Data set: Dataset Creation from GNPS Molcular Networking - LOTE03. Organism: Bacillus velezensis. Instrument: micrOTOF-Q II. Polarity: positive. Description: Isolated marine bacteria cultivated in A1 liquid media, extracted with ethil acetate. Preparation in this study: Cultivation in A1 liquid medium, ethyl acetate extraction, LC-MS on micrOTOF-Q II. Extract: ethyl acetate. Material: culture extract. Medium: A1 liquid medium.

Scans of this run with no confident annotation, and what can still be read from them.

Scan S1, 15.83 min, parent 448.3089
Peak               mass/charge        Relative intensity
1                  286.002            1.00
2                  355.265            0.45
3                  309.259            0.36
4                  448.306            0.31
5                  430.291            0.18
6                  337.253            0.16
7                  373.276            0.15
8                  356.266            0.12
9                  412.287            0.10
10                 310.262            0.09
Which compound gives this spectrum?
Ion formula probably C26H42NO5+.

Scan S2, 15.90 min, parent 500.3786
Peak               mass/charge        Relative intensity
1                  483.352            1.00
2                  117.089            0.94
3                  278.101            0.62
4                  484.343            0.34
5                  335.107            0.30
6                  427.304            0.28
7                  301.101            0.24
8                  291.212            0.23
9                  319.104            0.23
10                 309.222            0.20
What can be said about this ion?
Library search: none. Formula: undetermined. Losses from the precursor: NH3 to 483.352.

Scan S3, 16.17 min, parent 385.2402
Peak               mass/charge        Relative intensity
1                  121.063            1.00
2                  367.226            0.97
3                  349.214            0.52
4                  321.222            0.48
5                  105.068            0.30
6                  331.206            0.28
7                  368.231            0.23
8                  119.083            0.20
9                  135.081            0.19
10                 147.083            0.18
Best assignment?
Composition C24H33O4+; not identified further.

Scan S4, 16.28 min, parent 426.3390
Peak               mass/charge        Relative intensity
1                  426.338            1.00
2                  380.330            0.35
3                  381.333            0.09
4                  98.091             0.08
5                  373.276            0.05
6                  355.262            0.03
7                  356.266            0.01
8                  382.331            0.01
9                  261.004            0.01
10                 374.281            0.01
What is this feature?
Ion formula probably C28H44NO2+.

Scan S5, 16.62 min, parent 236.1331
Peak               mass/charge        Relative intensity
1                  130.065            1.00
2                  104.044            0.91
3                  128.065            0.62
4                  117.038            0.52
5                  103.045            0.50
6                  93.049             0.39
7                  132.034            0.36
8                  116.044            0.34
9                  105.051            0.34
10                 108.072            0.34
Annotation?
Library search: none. Formula: undetermined.

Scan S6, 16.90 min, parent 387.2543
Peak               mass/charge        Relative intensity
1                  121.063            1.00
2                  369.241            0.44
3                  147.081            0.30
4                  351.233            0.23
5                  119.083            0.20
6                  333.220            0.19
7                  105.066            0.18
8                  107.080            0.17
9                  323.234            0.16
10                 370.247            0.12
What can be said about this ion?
Ion formula probably C24H35O4+. Another ion of the same compound would help confirm this. Much of the strong signal is not assigned to this ion.

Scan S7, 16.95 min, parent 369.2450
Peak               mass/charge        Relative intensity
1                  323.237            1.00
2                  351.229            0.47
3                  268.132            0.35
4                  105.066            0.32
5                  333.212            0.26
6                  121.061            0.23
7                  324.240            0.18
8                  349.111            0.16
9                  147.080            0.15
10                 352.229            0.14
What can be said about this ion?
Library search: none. Formula: undetermined. Losses from the precursor: CH2O2 to 323.237. Fragments with one fitting formula: 105.066 C3H9N2O2+.

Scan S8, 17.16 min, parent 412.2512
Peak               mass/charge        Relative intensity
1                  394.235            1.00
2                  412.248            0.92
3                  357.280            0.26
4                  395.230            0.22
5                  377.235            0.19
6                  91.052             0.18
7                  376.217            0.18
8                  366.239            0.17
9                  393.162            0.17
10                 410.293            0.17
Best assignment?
Ion formula probably C25H34NO4+.

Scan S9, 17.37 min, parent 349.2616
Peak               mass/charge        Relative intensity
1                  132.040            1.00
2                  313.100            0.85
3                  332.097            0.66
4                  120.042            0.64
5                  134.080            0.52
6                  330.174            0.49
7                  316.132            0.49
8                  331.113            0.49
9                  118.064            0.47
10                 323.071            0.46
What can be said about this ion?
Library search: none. Formula: undetermined.

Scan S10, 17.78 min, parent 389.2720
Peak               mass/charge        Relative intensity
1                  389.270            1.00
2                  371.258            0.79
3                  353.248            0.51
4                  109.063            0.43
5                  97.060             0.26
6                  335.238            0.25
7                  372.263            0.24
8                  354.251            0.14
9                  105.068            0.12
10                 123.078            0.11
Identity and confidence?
Likely formula C24H36O4 ([M+H]+, ion C24H37O4+). Class: Steroids and steroid derivatives.

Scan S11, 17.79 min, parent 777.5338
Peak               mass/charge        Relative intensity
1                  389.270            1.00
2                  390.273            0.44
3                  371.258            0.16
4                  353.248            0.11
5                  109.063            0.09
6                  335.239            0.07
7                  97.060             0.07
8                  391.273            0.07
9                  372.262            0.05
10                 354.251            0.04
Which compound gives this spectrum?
Ion formula probably C48H73O8+. Class: Steroids and steroid derivatives.

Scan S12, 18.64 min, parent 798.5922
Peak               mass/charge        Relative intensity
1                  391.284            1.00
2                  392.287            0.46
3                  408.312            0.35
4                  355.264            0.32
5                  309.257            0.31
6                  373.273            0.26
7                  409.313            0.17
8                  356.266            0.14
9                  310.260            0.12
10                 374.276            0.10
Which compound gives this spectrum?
Tentatively 7alpha-hydroxy-3-oxo-5beta-cholan-24-oate, CC(CCC(=O)O)C1CCC2C3C(O)CC4CC(=O)CCC4(C)C3CCC12C or a related isomer (C24H38O4, [2M+NH4]+). Another ion of the same compound would help confirm this.

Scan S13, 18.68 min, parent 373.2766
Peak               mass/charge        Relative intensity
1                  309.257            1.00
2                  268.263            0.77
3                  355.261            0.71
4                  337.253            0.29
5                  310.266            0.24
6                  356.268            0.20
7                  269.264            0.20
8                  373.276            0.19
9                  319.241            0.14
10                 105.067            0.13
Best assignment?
Likely formula C24H36O3 ([M+H]+, ion C24H37O3+).
Possible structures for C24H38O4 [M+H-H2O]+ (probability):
3a,7k-chenodeoxy-cholic-acid, CC(CCC(=O)O)C1CCC2C3C(=O)CC4CC(O)CCC4(C)C3CCC12C (7%)
12-Ketolithocholic acid, CC(CCC(=O)O)C1CCC2C3CCC4CC(O)CCC4(C)C3CC(=O)C12C (3%)
other (90%)

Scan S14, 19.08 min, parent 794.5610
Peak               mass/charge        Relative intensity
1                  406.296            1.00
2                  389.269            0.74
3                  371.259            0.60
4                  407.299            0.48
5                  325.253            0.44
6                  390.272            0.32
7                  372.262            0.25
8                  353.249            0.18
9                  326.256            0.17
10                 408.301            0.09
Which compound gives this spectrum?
Tentatively 3,12-Diketocholanic acid, CC(CCC(=O)O)C1CCC2C3CCC4CC(=O)CCC4(C)C3CC(=O)C12C (C24H36O4, [2M+NH4]+). Class: Steroids and steroid derivatives. Another ion of the same compound would help confirm this.

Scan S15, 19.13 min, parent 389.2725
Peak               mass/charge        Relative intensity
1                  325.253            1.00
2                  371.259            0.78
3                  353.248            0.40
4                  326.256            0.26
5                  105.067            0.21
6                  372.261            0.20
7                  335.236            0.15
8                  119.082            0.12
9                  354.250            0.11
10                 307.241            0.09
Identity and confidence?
Tentatively 3,12-Diketocholanic acid, CC(CCC(=O)O)C1CCC2C3CCC4CC(=O)CCC4(C)C3CC(=O)C12C (C24H36O4, [M+H]+). Class: Steroids and steroid derivatives. A better scan would help confirm this.
Possible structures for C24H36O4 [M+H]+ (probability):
3,12-Diketocholanic acid, CC(CCC(=O)O)C1CCC2C3CCC4CC(=O)CCC4(C)C3CC(=O)C12C (62%)
3,7-Diketocholanic acid, CC(CCC(=O)O)C1CCC2C3C(=O)CC4CC(=O)CCC4(C)C3CCC12C (4%)
other (34%)

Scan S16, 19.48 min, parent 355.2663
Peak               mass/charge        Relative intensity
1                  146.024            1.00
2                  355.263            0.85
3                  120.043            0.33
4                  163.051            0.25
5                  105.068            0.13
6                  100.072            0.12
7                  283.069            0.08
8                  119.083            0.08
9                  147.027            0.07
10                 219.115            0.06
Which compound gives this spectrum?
Ion formula probably C24H35O2+. This spectrum alone may not be enough to confirm it. Much of the strong signal is not assigned to this ion.

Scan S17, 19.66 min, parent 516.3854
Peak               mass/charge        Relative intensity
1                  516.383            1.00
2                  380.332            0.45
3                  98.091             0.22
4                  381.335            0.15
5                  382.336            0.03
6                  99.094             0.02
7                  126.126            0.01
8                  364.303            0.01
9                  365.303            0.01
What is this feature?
Ion formula probably C35H50NO2+. Class: Steroids and steroid derivatives.
Possible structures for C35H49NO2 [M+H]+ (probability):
CC1CCC2C(C)C3C(CC4C5CC=C6CC(OC(=O)Cc7ccccc7)CCC6(C)C5CCC43C)N2C1 (in silico) (8%)
CC1CCC2C(C)C3CCC4C(CC5C4CC=C4CC(OC(=O)Cc6ccccc6)CCC45C)C3CN2C1 (in silico) (6%)
other (86%)

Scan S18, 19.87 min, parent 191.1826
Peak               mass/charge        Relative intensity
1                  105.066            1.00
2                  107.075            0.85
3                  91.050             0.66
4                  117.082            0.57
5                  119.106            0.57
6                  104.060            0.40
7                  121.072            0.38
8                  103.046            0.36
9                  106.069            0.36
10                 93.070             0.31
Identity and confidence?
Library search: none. Formula: undetermined.

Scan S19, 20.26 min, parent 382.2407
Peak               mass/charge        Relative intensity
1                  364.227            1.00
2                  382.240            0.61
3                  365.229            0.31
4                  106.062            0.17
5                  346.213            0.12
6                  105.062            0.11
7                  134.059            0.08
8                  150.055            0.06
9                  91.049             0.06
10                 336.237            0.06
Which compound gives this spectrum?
Ion formula probably C24H32NO3+. Another ion of the same compound would help confirm this.

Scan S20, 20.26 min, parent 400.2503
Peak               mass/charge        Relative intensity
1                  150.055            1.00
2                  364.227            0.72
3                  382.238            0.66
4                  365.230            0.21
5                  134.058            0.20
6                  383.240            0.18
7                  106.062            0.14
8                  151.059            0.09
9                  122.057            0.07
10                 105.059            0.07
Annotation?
Likely formula C24H33NO4 ([M+H]+, ion C24H34NO4+).
Possible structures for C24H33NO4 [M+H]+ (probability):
CC(=CCCC(C)=CCc1cc(C(=O)O)ccc1N)CCC=C(C)CCC(=O)O (in silico) (12%)
other (88%)

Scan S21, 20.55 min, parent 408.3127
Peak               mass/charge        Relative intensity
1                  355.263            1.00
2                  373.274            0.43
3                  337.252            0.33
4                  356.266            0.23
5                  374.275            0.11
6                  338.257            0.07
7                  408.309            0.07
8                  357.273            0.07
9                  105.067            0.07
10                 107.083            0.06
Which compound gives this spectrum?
Tentatively 7alpha-hydroxy-3-oxo-5beta-cholan-24-oate, CC(CCC(=O)O)C1CCC2C3C(O)CC4CC(=O)CCC4(C)C3CCC12C or a related isomer (C24H38O4, [M+NH4]+). Class: Steroids and steroid derivatives. A better scan would help confirm this.
Possible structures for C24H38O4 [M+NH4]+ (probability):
Apocholic acid, CC(CCC(=O)O)C1CCC2=C3CCC4CC(O)CCC4(C)C3CC(O)C21C (30%)
7alpha-hydroxy-3-oxo-5beta-cholan-24-oate, CC(CCC(=O)O)C1CCC2C3C(O)CC4CC(=O)CCC4(C)C3CCC12C (10%)
other (60%)

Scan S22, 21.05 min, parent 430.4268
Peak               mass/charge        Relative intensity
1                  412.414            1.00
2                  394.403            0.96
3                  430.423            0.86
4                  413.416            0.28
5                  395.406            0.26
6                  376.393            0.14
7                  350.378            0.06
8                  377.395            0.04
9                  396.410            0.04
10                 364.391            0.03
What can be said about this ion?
Likely formula C26H55NO3 ([M+H]+, ion C26H56NO3+).

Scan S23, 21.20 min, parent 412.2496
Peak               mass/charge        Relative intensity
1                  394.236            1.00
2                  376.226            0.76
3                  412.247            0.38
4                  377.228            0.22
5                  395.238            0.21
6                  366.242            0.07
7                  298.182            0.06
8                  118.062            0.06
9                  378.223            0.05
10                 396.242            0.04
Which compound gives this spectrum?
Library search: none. Formula: undetermined. Losses from the precursor: H2O to 394.236, 2 H2O to 376.226.

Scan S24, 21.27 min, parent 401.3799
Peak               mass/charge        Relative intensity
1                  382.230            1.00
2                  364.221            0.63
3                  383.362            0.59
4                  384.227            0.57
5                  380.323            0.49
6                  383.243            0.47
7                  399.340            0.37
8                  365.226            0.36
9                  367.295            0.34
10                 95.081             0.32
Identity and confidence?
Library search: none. Formula: undetermined.

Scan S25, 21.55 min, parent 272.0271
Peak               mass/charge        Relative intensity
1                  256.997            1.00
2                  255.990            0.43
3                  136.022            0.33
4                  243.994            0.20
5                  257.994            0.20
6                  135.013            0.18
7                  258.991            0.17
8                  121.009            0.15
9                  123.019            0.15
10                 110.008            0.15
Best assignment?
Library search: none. Formula: undetermined. Losses from the precursor: C2H4 to 243.994.

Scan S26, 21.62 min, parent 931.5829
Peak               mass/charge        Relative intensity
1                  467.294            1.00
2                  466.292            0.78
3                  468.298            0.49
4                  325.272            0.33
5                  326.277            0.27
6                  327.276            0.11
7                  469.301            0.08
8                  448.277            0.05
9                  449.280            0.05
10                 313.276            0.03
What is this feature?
Ion formula probably C44H89N2O14P2+. Class: Glycerophospholipids.

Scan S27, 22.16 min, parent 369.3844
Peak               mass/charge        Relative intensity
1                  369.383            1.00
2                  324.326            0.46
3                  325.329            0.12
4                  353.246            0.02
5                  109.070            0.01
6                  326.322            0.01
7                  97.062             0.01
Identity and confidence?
Ion formula probably C23H49N2O+. A better scan would help confirm this.
Possible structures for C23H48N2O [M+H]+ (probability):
Stearamidopropyl dimethylamine, CCCCCCCCCCCCCCCCCC(=O)NCCCN(C)C (18%)
N-[3-(dimethylamino)propyl]-16-methylheptadecanamide, CC(C)CCCCCCCCCCCCCCC(=O)NCCCN(C)C (9%)
other (73%)

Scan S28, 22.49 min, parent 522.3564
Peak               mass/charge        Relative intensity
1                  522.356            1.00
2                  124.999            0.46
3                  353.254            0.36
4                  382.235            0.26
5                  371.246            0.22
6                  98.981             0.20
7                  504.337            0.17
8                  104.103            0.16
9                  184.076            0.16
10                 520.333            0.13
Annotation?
Ion formula probably C26H53NO7P+.

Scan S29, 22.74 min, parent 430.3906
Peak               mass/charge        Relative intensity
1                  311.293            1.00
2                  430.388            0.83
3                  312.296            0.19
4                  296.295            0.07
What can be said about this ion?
Tentatively bis(2-hydroxyethyl)-methyl-(2-octadecanoyloxyethyl)azanium, CCCCCCCCCCCCCCCCCC(=O)OCC[N+](C)(CCO)CCO or a related isomer (C25H52NO4, [M]+).
Possible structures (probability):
bis(2-hydroxyethyl)-methyl-(2-octadecanoyloxyethyl)azanium, CCCCCCCCCCCCCCCCCC(=O)OCC[N+](C)(CCO)CCO as [M]+ (62%)
2-(2-prop-2-enoxyethoxy)ethyl octadecanoate, C=CCOCCOCCOC(=O)CCCCCCCCCCCCCCCCC as [M+NH4]+ (4%)
2-[2-[2-(methylamino)ethoxy]ethoxy]ethyl octadecanoate, CCCCCCCCCCCCCCCCCC(=O)OCCOCCOCCNC as [M+H]+ (3%)
other (31%)

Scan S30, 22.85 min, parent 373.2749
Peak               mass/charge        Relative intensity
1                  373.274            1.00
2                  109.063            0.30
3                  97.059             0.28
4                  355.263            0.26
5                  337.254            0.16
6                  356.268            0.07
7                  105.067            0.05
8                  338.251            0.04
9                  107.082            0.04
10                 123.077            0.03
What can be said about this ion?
Likely formula C24H36O3 ([M+H]+, ion C24H37O3+).
